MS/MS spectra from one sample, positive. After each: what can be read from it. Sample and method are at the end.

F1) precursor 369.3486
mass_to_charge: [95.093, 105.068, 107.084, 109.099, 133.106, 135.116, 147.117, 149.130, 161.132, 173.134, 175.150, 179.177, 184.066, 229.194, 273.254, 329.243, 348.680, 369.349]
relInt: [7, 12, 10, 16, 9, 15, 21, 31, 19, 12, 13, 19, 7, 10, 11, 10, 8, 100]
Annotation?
Best ion formula, uncertain: C27H45+. This scan alone may not settle the call. Eluted at 722 s.

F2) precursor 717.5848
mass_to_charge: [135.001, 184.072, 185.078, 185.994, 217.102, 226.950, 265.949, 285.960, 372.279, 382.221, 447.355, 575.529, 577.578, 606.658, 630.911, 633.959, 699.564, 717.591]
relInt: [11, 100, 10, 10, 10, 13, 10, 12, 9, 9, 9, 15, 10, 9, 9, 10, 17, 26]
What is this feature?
Tentatively the lipid SM 35:1;O2 (C40H81N2O6P, [M+H]+). This scan alone may not settle the call. Eluted at 740 s.
Peak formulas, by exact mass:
717.591 C40H82N2O6P+ precursor
447.355 C25H52O4P+
217.102 C17H13+
185.994 C6H5NO4P+
184.072 C5H15NO4P+

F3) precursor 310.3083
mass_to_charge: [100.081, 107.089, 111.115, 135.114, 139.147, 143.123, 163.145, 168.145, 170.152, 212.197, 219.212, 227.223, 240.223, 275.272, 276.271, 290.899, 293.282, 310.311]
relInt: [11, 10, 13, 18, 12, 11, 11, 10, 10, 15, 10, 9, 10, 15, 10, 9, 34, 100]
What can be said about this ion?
Ion formula C20H40NO+; adduct and structure open. This scan alone may not settle the call. Eluted at 754 s.

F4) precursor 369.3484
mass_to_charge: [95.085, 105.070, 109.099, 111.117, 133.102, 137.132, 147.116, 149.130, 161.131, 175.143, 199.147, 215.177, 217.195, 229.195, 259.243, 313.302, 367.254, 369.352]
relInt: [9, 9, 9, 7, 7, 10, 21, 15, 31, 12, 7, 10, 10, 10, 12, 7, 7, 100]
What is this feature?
Best ion formula, uncertain: C27H45+. This scan alone may not settle the call. Eluted at 721 s.
Peak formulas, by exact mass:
369.352 C27H45+ precursor
259.243 C19H31+
229.195 C17H25+
217.195 C16H25+
215.177 C16H23+
199.147 C15H19+
161.131 C12H17+
147.116 C11H15+
137.132 C10H17+
133.102 C10H13+
111.117 C8H15+
109.099 C8H13+
105.070 C8H9+
95.085 C7H11+

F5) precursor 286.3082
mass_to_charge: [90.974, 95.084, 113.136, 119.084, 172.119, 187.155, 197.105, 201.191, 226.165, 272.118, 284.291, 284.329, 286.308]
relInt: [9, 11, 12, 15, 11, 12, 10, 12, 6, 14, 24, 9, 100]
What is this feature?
Best ion formula, uncertain: C18H40NO+. This scan alone may not settle the call. Eluted at 741 s.

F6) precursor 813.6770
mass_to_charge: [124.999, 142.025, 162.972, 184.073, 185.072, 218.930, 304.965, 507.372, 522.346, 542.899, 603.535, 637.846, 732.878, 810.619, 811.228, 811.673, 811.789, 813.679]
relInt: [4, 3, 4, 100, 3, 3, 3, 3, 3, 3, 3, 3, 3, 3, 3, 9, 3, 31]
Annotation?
Tentatively the lipid SM 42:3;O2 (C47H91N2O6P, [M+H]+). What was isolated is the M+2 isotope of that ion. Eluted at 734 s.

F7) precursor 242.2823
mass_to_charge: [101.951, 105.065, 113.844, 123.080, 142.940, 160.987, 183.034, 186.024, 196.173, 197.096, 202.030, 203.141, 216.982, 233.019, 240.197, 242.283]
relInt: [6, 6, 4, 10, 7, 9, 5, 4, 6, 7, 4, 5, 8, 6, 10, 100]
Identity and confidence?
Best ion formula, uncertain: C16H36N+. This scan alone may not settle the call. Eluted at 553 s.

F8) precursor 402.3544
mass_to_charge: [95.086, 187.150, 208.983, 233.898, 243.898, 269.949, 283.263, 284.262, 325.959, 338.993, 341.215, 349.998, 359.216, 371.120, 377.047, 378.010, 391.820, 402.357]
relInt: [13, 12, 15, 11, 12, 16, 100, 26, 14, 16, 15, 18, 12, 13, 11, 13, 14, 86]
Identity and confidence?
Ion formula C23H48NO4+; adduct and structure open. This scan alone may not settle the call. Much of the strong signal is not assigned to this ion. Eluted at 572 s.

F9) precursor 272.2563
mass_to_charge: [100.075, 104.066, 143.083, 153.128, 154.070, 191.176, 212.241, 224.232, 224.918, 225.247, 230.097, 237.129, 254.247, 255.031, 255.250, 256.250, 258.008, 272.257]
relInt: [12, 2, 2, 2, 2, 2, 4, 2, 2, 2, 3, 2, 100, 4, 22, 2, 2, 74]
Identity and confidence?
Likely formula C16H33NO2 ([M+H]+, ion C16H34NO2+). This scan alone may not settle the call. Eluted at 436 s.
Peak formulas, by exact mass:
272.257 C16H34NO2+ precursor
254.247 C16H32NO+ loss of H2O
100.075 C5H10NO+

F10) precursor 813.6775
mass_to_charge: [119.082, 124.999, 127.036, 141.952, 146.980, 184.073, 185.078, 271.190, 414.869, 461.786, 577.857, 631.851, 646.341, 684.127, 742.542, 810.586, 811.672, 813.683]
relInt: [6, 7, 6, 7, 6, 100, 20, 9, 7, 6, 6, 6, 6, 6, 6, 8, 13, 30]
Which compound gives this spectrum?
Likely formula C47H93N2O6P ([M+H]+, ion C47H94N2O6P+). This scan alone may not settle the call. Eluted at 711 s.
Peak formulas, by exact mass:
813.683 C47H94N2O6P+ precursor
184.073 C5H15NO4P+
119.082 C4H11N2O2+

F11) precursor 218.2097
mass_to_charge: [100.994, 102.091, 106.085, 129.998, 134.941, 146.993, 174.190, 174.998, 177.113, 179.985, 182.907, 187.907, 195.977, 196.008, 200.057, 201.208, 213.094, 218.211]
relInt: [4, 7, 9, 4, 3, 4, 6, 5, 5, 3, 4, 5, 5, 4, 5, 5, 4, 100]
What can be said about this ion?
Best ion formula, uncertain: C12H28NO2+. This scan alone may not settle the call. Eluted at 267 s.

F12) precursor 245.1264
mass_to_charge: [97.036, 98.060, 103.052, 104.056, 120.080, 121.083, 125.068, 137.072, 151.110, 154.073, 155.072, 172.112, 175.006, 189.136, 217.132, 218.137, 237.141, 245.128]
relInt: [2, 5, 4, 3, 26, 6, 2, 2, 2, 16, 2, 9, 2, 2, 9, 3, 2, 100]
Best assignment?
Tentatively cyclo(L-Phe-D-Pro), O=C1NC(Cc2ccccc2)C(=O)N2CCCC12 or a related isomer (C14H16N2O2, [M+H]+). This scan alone may not settle the call. Eluted at 225 s.
Possible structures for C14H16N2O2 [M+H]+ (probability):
cyclo(L-Phe-D-Pro), O=C1NC(Cc2ccccc2)C(=O)N2CCCC12 (0.68)
none of these (0.32)
Peak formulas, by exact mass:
245.128 C14H17N2O2+ precursor
217.132 C13H17N2O+ loss of CO
172.112 C12H14N+ loss of C2H3NO2
151.110 C10H15O+ loss of C4H2N2O
137.072 C7H9N2O+
120.080 C8H10N+
103.052 C8H7+
98.060 C5H8NO+

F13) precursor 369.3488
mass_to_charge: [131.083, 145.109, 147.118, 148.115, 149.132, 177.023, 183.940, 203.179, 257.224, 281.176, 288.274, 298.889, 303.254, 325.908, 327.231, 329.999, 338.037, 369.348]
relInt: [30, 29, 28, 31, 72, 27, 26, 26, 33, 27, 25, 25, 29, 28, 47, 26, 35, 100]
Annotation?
Best ion formula, uncertain: C27H45+. This scan alone may not settle the call. Much of the strong signal is not assigned to this ion. Eluted at 713 s.

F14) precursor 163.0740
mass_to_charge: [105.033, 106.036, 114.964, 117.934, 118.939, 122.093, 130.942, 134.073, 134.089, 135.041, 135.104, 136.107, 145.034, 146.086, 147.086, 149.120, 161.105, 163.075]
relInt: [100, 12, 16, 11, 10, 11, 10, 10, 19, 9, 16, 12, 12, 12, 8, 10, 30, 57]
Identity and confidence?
Ion formula C10H11O2+; adduct and structure open. This scan alone may not settle the call. Eluted at 573 s.

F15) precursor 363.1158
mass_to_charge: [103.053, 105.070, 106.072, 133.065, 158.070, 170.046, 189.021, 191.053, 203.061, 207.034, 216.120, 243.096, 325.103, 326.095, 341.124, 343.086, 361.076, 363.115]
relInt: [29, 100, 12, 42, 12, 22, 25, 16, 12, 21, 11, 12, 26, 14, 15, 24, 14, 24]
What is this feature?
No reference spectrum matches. Formula candidates: C12H19N4O9+ (78% of fragment height). Eluted at 296 s.

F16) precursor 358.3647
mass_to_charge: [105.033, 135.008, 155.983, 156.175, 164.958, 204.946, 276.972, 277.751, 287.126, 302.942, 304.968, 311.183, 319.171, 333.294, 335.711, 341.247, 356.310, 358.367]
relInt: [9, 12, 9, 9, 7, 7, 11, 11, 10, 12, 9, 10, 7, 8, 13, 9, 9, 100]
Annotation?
Best ion formula, uncertain: C22H48NO2+. This scan alone may not settle the call. Eluted at 605 s.

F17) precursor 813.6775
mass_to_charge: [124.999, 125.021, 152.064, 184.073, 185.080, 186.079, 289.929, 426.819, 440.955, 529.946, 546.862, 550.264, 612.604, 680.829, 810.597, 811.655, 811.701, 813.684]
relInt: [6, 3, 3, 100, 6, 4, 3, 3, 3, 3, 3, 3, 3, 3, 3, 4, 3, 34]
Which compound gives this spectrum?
Tentatively the lipid SM 42:2;O2 (C47H93N2O6P, [M+H]+). This scan alone may not settle the call. Eluted at 732 s.

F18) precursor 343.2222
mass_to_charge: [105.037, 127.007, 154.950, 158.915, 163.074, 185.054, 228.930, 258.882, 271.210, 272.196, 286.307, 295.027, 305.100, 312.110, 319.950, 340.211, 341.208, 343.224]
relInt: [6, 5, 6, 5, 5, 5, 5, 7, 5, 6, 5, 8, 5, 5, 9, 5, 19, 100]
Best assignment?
Best ion formula, uncertain: C20H32NaO3+. Another ion of the same compound would help confirm this. Eluted at 538 s.

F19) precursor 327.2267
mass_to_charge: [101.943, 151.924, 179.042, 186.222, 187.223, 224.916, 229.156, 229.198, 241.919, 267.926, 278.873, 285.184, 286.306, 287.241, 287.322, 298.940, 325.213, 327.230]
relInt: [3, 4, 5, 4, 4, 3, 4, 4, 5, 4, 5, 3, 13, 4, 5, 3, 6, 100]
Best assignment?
Best ion formula, uncertain: C20H32NaO2+. Another ion of the same compound would help confirm this. Eluted at 634 s.

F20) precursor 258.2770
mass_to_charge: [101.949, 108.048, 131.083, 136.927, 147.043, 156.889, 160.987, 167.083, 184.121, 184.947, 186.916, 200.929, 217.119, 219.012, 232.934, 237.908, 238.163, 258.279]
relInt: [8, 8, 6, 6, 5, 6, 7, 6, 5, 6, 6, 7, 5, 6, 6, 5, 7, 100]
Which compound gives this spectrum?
Best ion formula, uncertain: C16H36NO+. This scan alone may not settle the call. Eluted at 560 s.

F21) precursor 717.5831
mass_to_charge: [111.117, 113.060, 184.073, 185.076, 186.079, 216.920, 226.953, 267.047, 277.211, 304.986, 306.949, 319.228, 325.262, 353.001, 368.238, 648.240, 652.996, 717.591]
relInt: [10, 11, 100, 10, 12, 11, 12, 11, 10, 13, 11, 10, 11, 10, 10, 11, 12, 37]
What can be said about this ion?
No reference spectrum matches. Formula: undetermined. Small ions: 111.117 C8H15+. Eluted at 748 s.

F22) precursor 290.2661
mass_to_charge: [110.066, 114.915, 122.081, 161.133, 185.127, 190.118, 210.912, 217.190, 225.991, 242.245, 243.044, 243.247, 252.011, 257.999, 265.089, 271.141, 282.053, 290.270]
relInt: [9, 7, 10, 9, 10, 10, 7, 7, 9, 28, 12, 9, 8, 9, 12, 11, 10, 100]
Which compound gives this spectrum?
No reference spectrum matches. Formula: undetermined. Small ions: 122.081 C4H12NO3+. Eluted at 432 s.

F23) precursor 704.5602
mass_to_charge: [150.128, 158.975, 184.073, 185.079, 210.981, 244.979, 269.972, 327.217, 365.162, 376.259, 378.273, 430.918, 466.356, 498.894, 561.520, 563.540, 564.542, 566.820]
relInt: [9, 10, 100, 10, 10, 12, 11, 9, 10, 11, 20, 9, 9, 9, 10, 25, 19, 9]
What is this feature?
Best ion formula, uncertain: C39H79NO7P+. Likely class: Glycerophospholipids. Eluted at 766 s.
Peak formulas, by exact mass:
563.540 C37H71O3+
378.273 C19H41NO4P+
150.128 C10H16N+

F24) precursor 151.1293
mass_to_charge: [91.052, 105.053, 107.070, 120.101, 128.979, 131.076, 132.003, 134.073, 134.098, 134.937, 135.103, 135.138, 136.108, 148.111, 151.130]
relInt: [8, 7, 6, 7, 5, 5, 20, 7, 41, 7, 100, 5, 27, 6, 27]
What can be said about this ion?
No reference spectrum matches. Formula: undetermined. Small ions: 120.101 C5H14NO2+. Eluted at 219 s.

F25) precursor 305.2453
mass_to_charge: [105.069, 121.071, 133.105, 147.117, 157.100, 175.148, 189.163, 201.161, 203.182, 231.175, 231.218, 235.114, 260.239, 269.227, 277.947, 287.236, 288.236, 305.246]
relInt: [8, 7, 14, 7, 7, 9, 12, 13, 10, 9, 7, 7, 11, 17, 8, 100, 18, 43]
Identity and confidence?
Ion formula C20H33O2+; adduct and structure open. This scan alone may not settle the call. Eluted at 601 s.
Peak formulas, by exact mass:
305.246 C20H33O2+ precursor
287.236 C20H31O+ loss of H2O
269.227 C20H29+ loss of 2 H2O
231.175 C16H23O+ loss of C4H10O
189.163 C14H21+
175.148 C13H19+
157.100 C12H13+
147.117 C11H15+
105.069 C8H9+

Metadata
Species: Actinomyces meyeri
Acquired on: maXis
Preparation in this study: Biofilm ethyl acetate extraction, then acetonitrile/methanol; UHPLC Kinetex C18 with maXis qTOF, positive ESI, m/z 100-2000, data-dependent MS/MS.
Material: biofilm extract
Data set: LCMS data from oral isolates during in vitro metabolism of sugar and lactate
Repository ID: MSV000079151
